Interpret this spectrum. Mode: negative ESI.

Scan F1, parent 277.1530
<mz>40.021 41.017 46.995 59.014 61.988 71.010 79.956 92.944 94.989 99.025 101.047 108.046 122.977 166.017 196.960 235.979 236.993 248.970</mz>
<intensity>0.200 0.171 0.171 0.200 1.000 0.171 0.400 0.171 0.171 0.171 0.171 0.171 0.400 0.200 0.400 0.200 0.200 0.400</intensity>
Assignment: Fragments with one fitting formula: 59.014 C2H3O2-, 40.021 C2H2N-. The spectrum may be mixed. Elutes at 3.4 min.

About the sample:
Species: Haliotis discus hannai
Instrument: ABI Sciex 5600 TripleTOF
Sample metadata: material: hepatopancreas; method: negative ion mode, HILIC; treatment: 31 °C acute heat for 3 hours; acclimation: 30 °C for 62 days; chromatography: HILIC; Acquity UPLC BEH Amide (100 x 2.1mm, 1.7µm); heat exposure: group H exposure to 31°C for 3hours
Dataset: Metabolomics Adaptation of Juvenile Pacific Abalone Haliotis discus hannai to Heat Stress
